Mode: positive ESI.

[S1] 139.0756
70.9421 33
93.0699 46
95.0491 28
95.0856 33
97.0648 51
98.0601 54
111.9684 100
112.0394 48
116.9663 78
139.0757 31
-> Precursor loses C2H2O to 97.0648, CO2 to 95.0856, CH2O2 to 93.0699. Small ions: 98.0601 C5H8NO+, 97.0648 C6H9O+, 95.0856 C7H11+, 95.0491 C6H7O+, 93.0699 C7H9+. Formula: undetermined. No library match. It comes off at 0.5 min.

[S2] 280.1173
84.0808 24 C5H10N+ loss of C9H8O5
91.0542 24 C7H7+ loss of C7H11NO5
120.0810 100 C8H10N+ loss of C6H8O5
122.0714 25
123.0792 73
131.0580 26
132.0811 30 C9H10N+ loss of C5H8O5
234.1125 95 C13H16NO3+ loss of CH2O2
262.1073 67 C14H16NO4+ loss of H2O
280.1175 72 C14H18NO5+ (precursor)
-> Tentative composition C14H18NO5+. (p = 0.56). It comes off at 0.6 min.

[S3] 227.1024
70.0654 100 C4H8N+ loss of C6H7NO4
84.0445 63 C4H6NO+ loss of C6H9NO3
84.0808 19 C5H10N+ loss of C5H5NO4
86.0966 8 C5H12N+ loss of C5H3NO4
116.0707 92 C5H10NO2+ loss of C5H5NO2
181.0973 51 C9H13N2O2+ loss of CH2O2
181.1335 8
209.0922 61 C10H13N2O3+ loss of H2O
210.0959 7
227.1021 32 C10H15N2O4+ (precursor)
-> [M+H]+ of C10H14N2O4; probably Cyclo(Pro-Glu), O=C(O)CCC1NC(=O)C2CCCN2C1=O or a near isomer. Likely class: Carboxylic acids and derivatives. (p = 0.71). It comes off at 0.6 min.
Structure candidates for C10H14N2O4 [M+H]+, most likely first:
  71% Cyclo(Pro-Glu), O=C(O)CCC1NC(=O)C2CCCN2C1=O
  29% other

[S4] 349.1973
70.0654 20 C4H8N+
72.0810 50 C4H10N+
86.0965 35 C5H12N+
150.0915 63 C9H12NO+ loss of C6H17NO6
152.1071 21 C9H14NO+ loss of C6H15NO6
173.1290 24 C8H17N2O2+ loss of C7H12O5
186.1127 41 C9H16NO3+ loss of C6H13NO4
267.1337 54 C13H19N2O4+ loss of C2H10O3
295.1652 100 C15H23N2O4+ loss of 3 H2O
333.1444 20
-> Likely formula C15H28N2O7 ([M+H]+, ion C15H29N2O7+). (p = 0.86). It comes off at 0.6 min.

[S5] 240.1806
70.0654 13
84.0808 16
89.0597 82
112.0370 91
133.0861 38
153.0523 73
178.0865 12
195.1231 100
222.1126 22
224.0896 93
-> The ion is C10H26NO5+. This scan alone may not settle the call. It comes off at 0.6 min.

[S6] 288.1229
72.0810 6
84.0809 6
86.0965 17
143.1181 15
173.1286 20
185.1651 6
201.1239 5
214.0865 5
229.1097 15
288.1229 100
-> Tentative composition C16H18NO4+. It comes off at 0.6 min.

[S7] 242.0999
84.0445 13 C4H6NO+ loss of C5H11NaO4
86.0965 17 C5H12N+ loss of C4H5NaO5
100.1121 4 C6H14N+ loss of C3H3NaO5
112.0370 10 C3H7NNaO2+ loss of C6H10O3
129.0660 8
132.1022 9 C6H14NO2+ loss of C3H3NaO3
153.0523 9 C6H10NaO3+ loss of C3H7NO2
197.1288 18
224.0894 10 C9H15NNaO4+ loss of H2O
242.0999 100 C9H17NNaO5+ (precursor)
-> The ion is C9H17NNaO5+. (p = 1.00). It comes off at 0.6 min.

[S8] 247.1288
86.0965 100 C5H12N+ loss of C5H7NO5
88.0393 52 C3H6NO2+ loss of C7H13NO3
104.0529 29
116.0707 52 C5H10NO2+ loss of C5H9NO3
132.1021 72 C6H14NO2+ loss of C4H5NO3
141.1025 36 C7H13N2O+ loss of C3H6O4
166.0863 33 C9H12NO2+ loss of CH7NO3
187.1079 21 C8H15N2O3+ loss of C2H4O2
201.1237 87 C9H17N2O3+ loss of CH2O2
212.0919 30 C10H14NO4+ loss of H2O + NH3
-> Likely formula C10H18N2O5 ([M+H]+, ion C10H19N2O5+). Likely class: Carboxylic acids and derivatives. (p = 0.98). It comes off at 0.6 min.
Structure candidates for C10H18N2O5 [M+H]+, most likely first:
  9% Asp-Ile, CCC(C)C(NC(=O)C(N)CC(=O)O)C(=O)O
  6% aspartylleucine, CC(C)CC(NC(=O)C(N)CC(=O)O)C(=O)O
  85% other

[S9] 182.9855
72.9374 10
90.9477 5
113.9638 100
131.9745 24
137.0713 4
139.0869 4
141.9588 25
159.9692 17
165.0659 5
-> Likely inorganic or metal-containing ion. (p = 0.80). It comes off at 0.6 min.

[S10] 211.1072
105.0336 36 C7H5O+ loss of C3H10N2O2
110.0602 33 C6H8NO+ loss of C4H7NO2
140.0709 33 C7H10NO2+ loss of C3H5NO
149.0599 60 C9H9O2+ loss of CH6N2O
167.0704 34 C9H11O3+ loss of CH4N2
170.0801 36
185.1037 100
189.0074 41
194.0815 27 C10H12NO3+ loss of NH3
211.1078 46 C10H15N2O3+ (precursor)
-> The ion is C10H15N2O3+. This scan alone may not settle the call. (p = 0.97). It comes off at 0.6 min.

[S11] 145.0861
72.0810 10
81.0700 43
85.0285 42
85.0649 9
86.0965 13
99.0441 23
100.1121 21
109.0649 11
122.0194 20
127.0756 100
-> Precursor loses H2O to 127.0756, 2 H2O to 109.0649, C2H6O to 99.0441, CH2O2 + H2O to 81.0700. Small ions: 127.0756 C7H11O2+, 99.0441 C5H7O2+, 85.0649 C5H9O+, 85.0285 C4H5O2+, 81.0700 C6H9+, 72.0810 C4H10N+. Formula: undetermined. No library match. It comes off at 0.6 min.

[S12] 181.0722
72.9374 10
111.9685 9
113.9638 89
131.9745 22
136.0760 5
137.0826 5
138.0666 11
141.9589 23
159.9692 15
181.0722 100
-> The ion is C7H9N4O2+. Some main peaks are unassigned, so the spectrum may be mixed. It comes off at 0.6 min.

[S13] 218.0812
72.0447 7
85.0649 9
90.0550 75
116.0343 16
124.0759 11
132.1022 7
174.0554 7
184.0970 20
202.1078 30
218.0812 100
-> Small ions: 124.0759 C7H10NO+, 85.0649 C5H9O+, 72.0447 C3H6NO+. Formula: undetermined. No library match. It comes off at 0.7 min.

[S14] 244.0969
72.0811 2
86.0965 5
98.0965 3
108.0444 8 C6H6NO+ loss of C8H8O2
122.0602 5 C7H8NO+ loss of C7H6O2
123.0442 10 C7H7O2+ loss of C7H7NO
126.0553 4 C6H8NO2+ loss of C8H6O
132.1022 2
170.0561 3
244.0968 100 C14H14NO3+ (precursor)
-> Likely formula C14H13NO3 ([M+H]+, ion C14H14NO3+). (p = 0.74). It comes off at 0.7 min.

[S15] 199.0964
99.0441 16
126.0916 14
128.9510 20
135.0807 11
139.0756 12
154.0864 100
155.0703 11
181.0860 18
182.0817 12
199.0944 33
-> The ion is C10H15O4+. Some main peaks are unassigned, so the spectrum may be mixed. It comes off at 0.7 min.

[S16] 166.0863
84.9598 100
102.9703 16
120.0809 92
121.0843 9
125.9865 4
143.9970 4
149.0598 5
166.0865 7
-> Likely Phenylalanine, NC(Cc1ccccc1)C(=O)O (C9H11NO2, [M+H]+). Some main peaks are unassigned, so the spectrum may be mixed. It comes off at 0.7 min.

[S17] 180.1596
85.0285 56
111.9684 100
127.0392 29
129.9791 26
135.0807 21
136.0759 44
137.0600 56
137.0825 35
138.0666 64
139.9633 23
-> Formula: undetermined. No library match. It comes off at 0.7 min.

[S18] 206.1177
71.0495 3 C4H7O+ loss of C8H9NO
108.0443 6 C6H6NO+ loss of C6H10O
134.0603 3 C8H8NO+ loss of C4H8O
144.0449 3 C9H6NO+ loss of C3H10O
148.0758 3 C9H10NO+ loss of C3H6O
162.0914 3 C10H12NO+ loss of C2H4O
184.9695 4
188.0819 3
190.0499 4
206.1178 100 C12H16NO2+ (precursor)
-> Tentative composition C12H16NO2+. (p = 0.56). It comes off at 0.7 min.

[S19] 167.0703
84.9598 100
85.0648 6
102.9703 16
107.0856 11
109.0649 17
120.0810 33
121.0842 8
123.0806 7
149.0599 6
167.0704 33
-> Small ions: 123.0806 C8H11O+, 109.0649 C7H9O+, 107.0856 C8H11+, 85.0648 C5H9O+. Formula: undetermined. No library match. It comes off at 0.7 min.

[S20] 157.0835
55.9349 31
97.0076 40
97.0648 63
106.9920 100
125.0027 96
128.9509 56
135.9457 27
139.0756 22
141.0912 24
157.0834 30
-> Tentative composition C6H14NaO3+. This scan alone may not settle the call. Some main peaks are unassigned, so the spectrum may be mixed. It comes off at 0.7 min.

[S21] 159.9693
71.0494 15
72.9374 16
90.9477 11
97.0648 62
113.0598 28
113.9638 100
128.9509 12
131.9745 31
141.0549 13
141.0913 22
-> Likely inorganic or metal-containing ion. (p = 0.80). It comes off at 0.7 min.

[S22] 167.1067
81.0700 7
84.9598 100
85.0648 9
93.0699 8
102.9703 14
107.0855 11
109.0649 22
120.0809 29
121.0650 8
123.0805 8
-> Precursor loses C2H4O2 to 107.0855. Small ions: 123.0805 C8H11O+, 121.0650 C8H9O+, 120.0809 C8H10N+, 109.0649 C7H9O+, 107.0855 C8H11+, 93.0699 C7H9+, 85.0648 C5H9O+, 81.0700 C6H9+. Possible markers: 120.0809 (phenylalanine immonium). Formula: undetermined. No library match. It comes off at 0.7 min.

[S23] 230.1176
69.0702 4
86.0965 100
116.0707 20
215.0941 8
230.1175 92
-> Likely formula C14H15NO2 ([M+H]+, ion C14H16NO2+). It comes off at 0.7 min.

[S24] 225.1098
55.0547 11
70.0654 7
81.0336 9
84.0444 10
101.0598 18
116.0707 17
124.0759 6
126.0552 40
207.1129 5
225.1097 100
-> Small ions: 116.0707 C5H10NO2+, 101.0598 C5H9O2+, 70.0654 C4H8N+, 55.0547 C4H7+. Possible markers: 70.0654 (proline immonium). Formula: undetermined. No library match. It comes off at 0.7 min.

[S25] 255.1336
82.0652 6 C5H8N+ loss of C7H11NO4
84.0808 15 C5H10N+ loss of C7H9NO4
94.0651 10 C6H8N+ loss of C6H11NO4
148.1122 82 C10H14N+ loss of C2H5NO4
149.1155 11
158.0964 17 C11H12N+ loss of CH7NO4
175.1232 100 C11H15N2+ loss of CH4O4
176.1070 6 C11H14NO+ loss of CH5NO3
176.1265 12
237.1228 8 C12H17N2O3+ loss of H2O
-> [M+H]+ of C12H18N2O4; best candidate, uncertain: pyrraline, NC(CCCCn1c(C=O)ccc1CO)C(=O)O. Likely class: Carboxylic acids and derivatives. (p = 0.69). It comes off at 0.7 min.
Structure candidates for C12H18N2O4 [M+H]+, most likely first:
  69% pyrraline, NC(CCCCn1c(C=O)ccc1CO)C(=O)O
  4% NC(CCCCc1cc(CO)[nH]c1C=O)C(=O)O
  27% other

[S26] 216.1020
70.0654 8 C4H8N+ loss of C9H6O2
84.0445 7 C4H6NO+ loss of C9H8O
96.0444 29 C5H6NO+ loss of C8H8O
121.0649 100 C8H9O+ loss of C5H5NO
122.0682 8
130.0501 19
148.0606 11
198.0765 15
198.1129 6
216.1019 22 C13H14NO2+ (precursor)
-> Tentative composition C13H14NO2+. (p = 0.62). It comes off at 0.8 min.

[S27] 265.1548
55.0546 5 C4H7+
80.0495 3 C5H6N+ loss of C9H15NO3
101.0597 8 C5H9O2+ loss of C9H12N2O
122.0714 30
144.0479 4
153.0407 3
165.1023 21 C9H13N2O+ loss of C5H8O2
166.0863 7 C9H12NO2+ loss of C5H9NO
220.1080 3
265.1544 100 C14H21N2O3+ (precursor)
-> The ion is C14H21N2O3+. This scan alone may not settle the call. (p = 0.97). It comes off at 0.8 min.

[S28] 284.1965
81.0448 26 C4H5N2+
107.0605 20 C6H7N2+ loss of C8H19NO3
124.0871 41 C6H10N3+ loss of C8H16O3
125.0712 34 C6H9N2O+ loss of C8H17NO2
142.0976 40 C6H12N3O+ loss of C8H14O2
146.0602 19 C9H8NO+ loss of C5H18N2O2
188.0708 54
248.1754 25 C14H22N3O+ loss of 2 H2O
266.1862 100 C14H24N3O2+ loss of H2O
284.1966 55 C14H26N3O3+ (precursor)
-> Likely formula C14H25N3O3 ([M+H]+, ion C14H26N3O3+). (p = 0.86). It comes off at 0.8 min.
Structure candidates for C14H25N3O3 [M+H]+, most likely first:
  6% CCCCCC(O)CC(=O)NC(CO)Cc1cnc[nH]1 (in silico)
  3% O=C(CCCCCCCO)NC(CO)Cc1cnc[nH]1 (in silico)
  3% CCC(O)CCCCC(=O)NC(CO)Cc1cnc[nH]1 (in silico)
  88% other

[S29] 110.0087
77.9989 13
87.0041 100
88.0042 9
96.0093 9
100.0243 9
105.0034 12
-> Probably not a sample metabolite as such: magnesium adduct ion, MgC3H4NO2+. (p = 0.94). It comes off at 0.8 min.

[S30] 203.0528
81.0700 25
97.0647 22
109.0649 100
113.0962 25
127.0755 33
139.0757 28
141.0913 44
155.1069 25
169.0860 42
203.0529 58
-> Tentative composition C6H12NaO6+. The call may need more than this one scan. Some main peaks are unassigned, so the spectrum may be mixed. It comes off at 0.8 min.

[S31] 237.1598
55.0547 32 C4H7+ loss of C9H14N2O2
83.0493 12 C5H7O+ loss of C8H14N2O
101.0598 65 C5H9O2+ loss of C8H12N2
121.0649 12 C8H9O+ loss of C5H12N2O
137.1076 100 C8H13N2+ loss of C5H8O2
138.1109 11
148.1122 43 C10H14N+ loss of C3H7NO2
175.1231 47 C11H15N2+ loss of C2H6O2
192.0656 29
237.1597 98 C13H21N2O2+ (precursor)
-> Tentative composition C13H21N2O2+. (p = 0.75). It comes off at 0.8 min.

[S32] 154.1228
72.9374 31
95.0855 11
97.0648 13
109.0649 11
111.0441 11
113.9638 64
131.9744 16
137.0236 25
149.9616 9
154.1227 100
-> Tentative composition C9H16NO+. This scan alone may not settle the call. Some main peaks are unassigned, so the spectrum may be mixed. It comes off at 0.8 min.

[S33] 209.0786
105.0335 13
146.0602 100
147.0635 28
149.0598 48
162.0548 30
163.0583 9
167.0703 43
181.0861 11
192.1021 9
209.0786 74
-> The ion is C9H14NaO4+. Another ion of the same compound would help confirm this. It comes off at 0.8 min.

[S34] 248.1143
70.0654 4 C4H8N+ loss of C7H6N4O2
104.0529 5
116.0708 9 C5H10NO2+ loss of C6H4N4
155.1069 5
167.1070 8
195.1021 5
197.1177 5
224.9277 5
230.1035 15 C11H12N5O+ loss of H2O
248.1143 100 C11H14N5O2+ (precursor)
-> Likely formula C11H13N5O2 ([M+H]+, ion C11H14N5O2+). This scan alone may not settle the call. (p = 0.80). It comes off at 0.8 min.

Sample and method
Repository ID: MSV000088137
